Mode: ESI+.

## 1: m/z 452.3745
67.0546 7 C5H7+
69.0702 9 C5H9+
81.0701 16 C6H9+
83.0856 9 C6H11+
89.0597 23
95.0856 17 C7H11+
97.1013 9 C7H13+
105.0700 5 C8H9+
107.0857 8 C8H11+
109.1014 26 C8H13+
111.1171 5 C8H15+
119.0860 7 C9H11+
121.1015 7 C9H13+
123.1171 10 C9H15+
133.0863 11
145.1014 7 C11H13+
147.1171 6 C11H15+
149.1327 7 C11H17+
159.1169 7 C12H15+
161.1326 6 C12H17+
173.1327 6 C13H17+
199.1485 6 C15H19+
201.1642 7 C15H21+
239.1490 13
255.2114 8
271.2054 6
273.2210 7
281.2257 6
381.3153 29 C27H41O+ (loss of H9NO3)
382.3187 7
383.2947 9
399.3259 37 C27H43O2+ (loss of 2 H2O + NH3)
400.3294 11
413.2665 100
417.3362 27 C27H45O3+ (loss of H2O + NH3)
418.3396 7
Interpretation: Best ion formula, uncertain: C27H50NO4+. It comes off at 4.7 min.

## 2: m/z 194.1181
58.0657 5 C3H8N+
72.0811 4 C4H10N+
73.0287 8 C3H5O2+
79.0545 4 C6H7+
81.0701 5 C6H9+
83.9299 6
89.0598 75
91.8884 3
93.0700 5 C7H9+
95.0855 5 C7H11+ (loss of C4H5NO2)
109.1014 5 C8H13+ (loss of C3H3NO2)
112.9668 3
113.9641 14
119.0859 5 C9H11+ (loss of C2H5NO2)
125.9643 5
126.9723 5
131.9513 7
131.9745 5
133.0864 14
133.1016 4 C10H13+ (loss of CH3NO2)
135.0445 14 C8H7O2+ (loss of C3H9N)
135.1171 9 C10H15+ (loss of CHNO2)
136.1123 3 C9H14N+ (loss of C2H2O2)
137.0971 3
138.0666 4
140.9514 3
149.0604 6 C9H9O2+ (loss of C2H7N)
149.9614 7
151.0630 7
154.9674 3
159.9694 3
166.0864 35 C9H12NO2+ (loss of C2H4)
172.9777 9
177.1277 3
179.0945 16 C10H13NO2+•
194.1181 100 C11H16NO2+ (precursor)
Interpretation: Best ion formula, uncertain: C11H16NO2+. It comes off at 4.7 min.
Candidates for C11H15NO2 [M+H]+, with the chance of each: Ethyl 4-(dimethylamino)benzoate, CCOC(=O)c1ccc(N(C)C)cc1 0.22; something else 0.78

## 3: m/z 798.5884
86.0602 4
145.1014 5 C11H13+
149.1327 4
309.2576 42 C23H33+
310.2612 11
337.2524 13 C24H33O+
355.2633 37 C24H35O2+
356.2669 10
373.2738 71 C24H37O3+
374.2773 14
391.2843 100 C24H39O4+
392.2878 26
409.1752 4
Interpretation: [2M+NH4]+ of C24H38O4; probably 12-Ketolithocholic acid, CC(CCC(=O)O)C1CCC2C3CCC4CC(O)CCC4(C)C3CC(=O)C12C or a near isomer. Likely class: Steroids and steroid derivatives. This ion alone may not settle the call. It comes off at 4.7 min.

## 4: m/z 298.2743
55.0548 11 C4H7+
57.0704 20 C4H9+
67.0546 36 C5H7+
69.0702 31 C5H9+
71.0859 20 C5H11+
79.0544 13 C6H7+
81.0700 55 C6H9+
83.0857 30 C6H11+
87.0441 25 C4H7O2+
89.0597 54
93.0699 18 C7H9+
95.0855 56 C7H11+
97.1013 25 C7H13+
98.0601 8 C5H8NO+
101.0598 9 C5H9O2+
105.0701 11 C8H9+
107.0856 16 C8H11+
109.1013 28 C8H13+
111.1170 9 C8H15+
119.0857 15 C9H11+
121.1014 26 C9H13+
123.1170 21 C9H15+
133.0862 23
133.1013 13 C10H13+
135.1172 17 C10H15+
151.1119 8 C10H15O+
163.0752 13
167.1069 10
177.1124 9
245.2264 8 C18H29+ (loss of 2 H2O + NH3)
250.2532 11 C17H32N+ (loss of CH4O2)
279.2323 12
280.2358 14
280.2634 100 C18H34NO+ (loss of H2O)
281.2664 29
283.1755 20
Interpretation: Likely formula C18H35NO2 ([M+H]+, ion C18H36NO2+). It comes off at 4.7 min.

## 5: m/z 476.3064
69.0703 3
81.0701 5 C6H9+
83.0859 3
87.0441 5 C4H7O2+
89.0598 100 C4H9O2+ from *CCOCCO
90.0631 4
93.0701 6 C7H9+
95.0858 8 C7H11+
107.0855 3
109.1015 5 C8H13+
121.1014 3
123.0807 3
130.0655 8
131.0708 4
133.0863 52 C6H13O3+ from *CCOCCOCCO
149.0965 10 C10H13O+
151.0756 5 C9H11O2+
165.0911 67 C10H13O2+
166.0943 12
175.1122 3
177.1124 12 C8H17O4+ from *CCOCCOCCOCCO
186.1284 4
191.1078 5 C12H15O2+
203.1439 3
277.2163 4
Interpretation: Likely decaethylene glycol, OCCOCCOCCOCCOCCOCCOCCOCCOCCOCCO (C20H42O11, [M+NH4]+). Likely class: Organooxygen compounds. It comes off at 4.7 min.
Candidates for C20H42O11 [M+NH4]+, with the chance of each: decaethylene glycol, OCCOCCOCCOCCOCCOCCOCCOCCOCCOCCO 0.83; something else 0.17

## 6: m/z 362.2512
55.0547 7 C4H7+
57.0704 8 C4H9+
69.0702 8 C5H9+
81.0700 16 C6H9+
83.0856 10 C6H11+
89.0596 8 C4H9O2+
90.9766 38
93.0699 11 C7H9+
95.0855 13 C7H11+
97.0649 8 C6H9O+
97.1013 8 C7H13+
99.0442 6 C5H7O2+
99.0807 5 C6H11O+
109.1014 10 C8H13+
111.0443 9 C6H7O2+
119.0858 10 C9H11+
121.1013 10 C9H13+
123.1170 9 C9H15+
125.0965 10 C8H13O+
133.1016 6 C10H13+
143.1070 6 C8H15O2+
147.1172 24 C11H15+
149.0965 6 C10H13O+
151.0968 8 C6H15O4+
158.9644 20
165.1275 19 C11H17O+
175.1123 8 C12H15O+
183.1021 5 C10H15O3+
183.1386 6 C11H19O2+
193.1228 9 C12H17O2+
197.1896 6 C13H25O+
203.1283 16
211.1331 11
226.9514 6
229.1436 100
230.1470 15
Interpretation: Best ion formula, uncertain: C16H37NNaO6+. This ion alone may not settle the call. It comes off at 4.8 min.

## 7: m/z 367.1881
134.9845 7 C5H4KO2+
152.9949 18 C5H6KO3+
162.9790 16 C6H4KO3+
180.9898 100 C6H6KO4+
181.9933 5
237.0522 8 C10H14KO4+
255.0630 6 C10H16KO5+
Interpretation: Likely formula C18H32O5 ([M+K]+, ion C18H32KO5+). This ion alone may not settle the call. It comes off at 4.8 min.

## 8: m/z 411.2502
55.0547 6 C4H7+
69.0702 14 C5H9+
70.9473 5
81.0702 7 C6H9+
83.0492 6 C5H7O+
83.0856 8 C6H11+
85.1013 6 C6H13+
89.0598 25
91.8885 9
93.0699 8 C7H9+
95.0857 10 C7H11+
97.1012 7 C7H13+
107.0855 7 C8H11+
109.1014 13 C8H13+
111.1170 13 C8H15+
128.0162 6
133.0863 6
143.1070 10 C8H15O2+
152.9947 14
162.9791 10
180.9899 94
184.8747 6
191.1072 9 C12H15O2+
195.1233 18
197.1906 9 C13H25O+
221.1524 8 C12H22NaO2+
237.0525 14
247.7431 6
255.0620 7
293.1148 8
311.1247 10
328.2311 6
346.6997 6
367.1873 7
411.2507 100 C24H36NaO4+ (precursor)
Interpretation: Best ion formula, uncertain: C24H36NaO4+. This ion alone may not settle the call. It comes off at 4.8 min.

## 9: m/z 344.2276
67.0546 7 C5H7+
69.0702 4 C5H9+
81.0700 10 C6H9+
83.0856 5 C6H11+
89.0598 100 C4H9O2+
90.9767 10
93.0699 7 C7H9+
95.0856 13 C7H11+
97.0650 5 C6H9O+
97.1014 4 C7H13+
99.0805 4 C6H11O+
107.0857 5 C8H11+
109.1014 14 C8H13+
113.0963 5 C7H13O+
119.0859 4 C9H11+
123.1168 6 C9H15+
131.0861 4
133.0862 61 C6H13O3+
134.0895 6
137.0962 5 C9H13O+
139.1120 4 C9H15O+
147.1168 4
151.1118 5 C10H15O+
167.1067 8 C10H15O2+
173.1176 5 C9H17O3+
177.1124 12 C8H17O4+
193.1236 4
247.2060 4
263.2007 4
273.1841 4
283.1754 4
291.1957 8
309.2057 7
327.2011 28 C14H31O8+ (loss of NH3)
327.2184 4
328.2055 6
Interpretation: Tentatively heptaethylene glycol, OCCOCCOCCOCCOCCOCCOCCO (C14H30O8, [M+NH4]+). It comes off at 4.8 min.
Candidates for C14H30O8 [M+NH4]+, with the chance of each: heptaethylene glycol, OCCOCCOCCOCCOCCOCCOCCO 0.58; something else 0.42

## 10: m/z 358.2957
55.0547 25 C4H7+
67.0547 37 C5H7+
69.0703 28 C5H9+
71.0495 37 C4H7O+
71.0859 48 C5H11+
79.0543 24 C6H7+
81.0700 75 C6H9+
83.0856 25 C6H11+
93.0699 35 C7H9+
95.0855 77 C7H11+
99.0441 32 C5H7O2+
99.0805 37 C6H11O+
105.0336 58 C7H5O+
105.0700 40 C8H9+
107.0857 37 C8H11+
109.1014 43 C8H13+
121.0286 75 C7H5O2+
121.1014 52 C9H13+
125.0963 27 C8H13O+
133.1016 30 C10H13+
135.0807 25 C9H11O+
135.1171 52 C10H15+
137.0967 23 C9H13O+
145.1015 25 C11H13+
147.1172 24 C11H15+
149.0965 45 C10H13O+
149.1327 26 C11H17+
151.1119 28 C10H15O+
153.0914 37 C9H13O2+
163.0755 100 C10H11O2+
163.1119 34 C11H15O+
179.0704 65
227.1279 23
279.2318 69 C18H31O2+ (loss of C2H9NO2)
297.2425 25 C18H33O3+ (loss of C2H7NO)
325.2017 43
Interpretation: Likely formula C20H36O4 ([M+NH4]+, ion C20H40NO4+). It comes off at 4.9 min.

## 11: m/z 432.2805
69.0339 5 C4H5O+
81.0701 6 C6H9+
85.0649 5 C5H9O+
87.0441 5 C4H7O2+
89.0598 100 C4H9O2+
90.0631 6
93.0701 3
95.0856 3
107.0856 8 C8H11+
109.1014 3
113.0599 5 C6H9O2+
119.0858 74 C9H11+
120.0891 7
121.1015 4 C9H13+
131.0858 5 C10H11+
133.0862 62 C6H13O3+
134.0899 3
135.0808 25 C9H11O+
145.1017 4
147.1170 8 C11H15+
159.1169 9 C12H15+
161.1325 6 C12H17+
173.1326 4
177.1126 12 C8H17O4+
255.2107 44
256.2141 5
271.2057 7
273.2213 50
274.2249 6
415.2547 9 C18H39O10+ (loss of NH3)
415.3199 11
416.2582 5
Interpretation: Tentatively Nonaethylene glycol, OCCOCCOCCOCCOCCOCCOCCOCCOCCO (C18H38O10, [M+NH4]+). Likely class: Organooxygen compounds. It comes off at 4.9 min.
Candidates for C18H38O10 [M+NH4]+, with the chance of each: Nonaethylene glycol, OCCOCCOCCOCCOCCOCCOCCOCCOCCO 0.65; something else 0.35

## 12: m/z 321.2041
69.0702 3 C5H9+
71.0859 3 C5H11+
81.0699 5 C6H9+
85.0649 5 C5H9O+
89.0235 3 C3H5O3+
95.0855 8 C7H11+
99.0440 5 C5H7O2+
101.1358 3
105.0700 4 C8H9+
107.0857 5 C8H11+
108.0807 3
109.1013 6 C8H13+
110.9606 3
111.0804 4 C7H11O+
111.1507 3
119.0856 5 C9H11+
121.0648 3 C8H9O+
121.1014 6 C9H13+
133.1016 5 C10H13+
145.1014 4 C11H13+
149.0962 4 C10H13O+
172.9906 3
187.9297 3
197.1906 7 C13H25O+
259.1692 9
290.0670 3
303.2320 5
305.2098 3
321.2036 100 C17H30NaO4+ (precursor)
Interpretation: Likely formula C17H30O4 ([M+Na]+, ion C17H30NaO4+). This ion alone may not settle the call. It comes off at 4.9 min.

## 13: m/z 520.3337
68.9607 4
69.0701 5 C5H9+
73.0649 3
75.9433 3
81.0700 9 C6H9+
83.0490 3
83.0856 4
84.9552 3
87.0442 8 C4H7O2+
88.9893 3
89.0598 100 C4H9O2+
91.8882 9
91.8910 4
93.0700 5 C7H9+
95.0855 8 C7H11+
98.9156 3
101.0045 4
107.0857 7 C8H11+
109.1016 7 C8H13+
111.1031 3
121.1017 4 C9H13+
130.0865 6
131.0706 6 C6H11O3+
133.0862 65 C6H13O3+
135.1174 6 C10H15+
151.1118 5 C10H15O+
165.0914 4
177.1125 21 C8H17O4+
191.8306 4
224.1358 3
263.1620 4
348.1156 3
374.0312 4
450.2620 5
477.7852 4
520.3329 8 C22H50NO12+ (precursor)
Interpretation: Best ion formula, uncertain: C22H50NO12+. Likely class: Organooxygen compounds. It comes off at 4.9 min.

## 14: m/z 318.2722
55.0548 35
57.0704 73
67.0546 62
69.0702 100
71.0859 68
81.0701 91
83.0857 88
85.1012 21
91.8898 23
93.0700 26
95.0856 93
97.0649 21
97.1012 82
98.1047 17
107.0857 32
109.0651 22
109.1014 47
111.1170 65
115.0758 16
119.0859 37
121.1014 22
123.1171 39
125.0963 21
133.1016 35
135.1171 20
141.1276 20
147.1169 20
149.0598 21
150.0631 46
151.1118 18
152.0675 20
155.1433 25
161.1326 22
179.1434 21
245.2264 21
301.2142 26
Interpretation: By mass alone: 115.0758 C6H11O2+, 111.1170 C8H15+, 109.1014 C8H13+, 109.0651 C7H9O+, 107.0857 C8H11+, 97.1012 C7H13+, 97.0649 C6H9O+, 95.0856 C7H11+, 93.0700 C7H9+, 85.1012 C6H13+, 83.0857 C6H11+, 81.0701 C6H9+, 71.0859 C5H11+, 69.0702 C5H9+, 67.0546 C5H7+, 57.0704 C4H9+, 55.0548 C4H7+. No formula scored well. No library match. It comes off at 5.1 min.

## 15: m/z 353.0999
57.0703 4 C4H9+
71.0858 6 C5H11+
77.9867 4
80.9480 17
81.0699 6 C6H9+
85.1013 8 C6H13+
89.0597 12 C4H9O2+
90.9766 16
91.8873 5
91.8896 5
93.0700 5 C7H9+
94.8804 3
95.0855 5 C7H11+
107.0856 4
108.9746 4
113.9227 4
133.0861 7 C6H13O3+
133.1096 4
158.9646 5
166.1851 4
177.1116 5
178.8385 4
233.0785 100 C11H14NaO4+
234.0818 16
323.1322 5
323.1545 3
335.2765 4
Interpretation: Best ion formula, uncertain: C18H18NaO6+. It comes off at 5.2 min.

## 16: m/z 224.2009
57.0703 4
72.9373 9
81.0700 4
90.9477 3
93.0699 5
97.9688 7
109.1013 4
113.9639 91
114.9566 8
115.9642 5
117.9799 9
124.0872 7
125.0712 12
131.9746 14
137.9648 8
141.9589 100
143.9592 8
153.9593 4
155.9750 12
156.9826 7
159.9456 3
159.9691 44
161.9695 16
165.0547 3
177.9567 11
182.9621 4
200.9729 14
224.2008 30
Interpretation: The ion is C14H26NO+. This scan alone may not settle the call. Some main peaks are unassigned, so the spectrum may be mixed. It comes off at 5.3 min.

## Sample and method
Source: Homo sapiens
Acquired on: Q Exactive
Study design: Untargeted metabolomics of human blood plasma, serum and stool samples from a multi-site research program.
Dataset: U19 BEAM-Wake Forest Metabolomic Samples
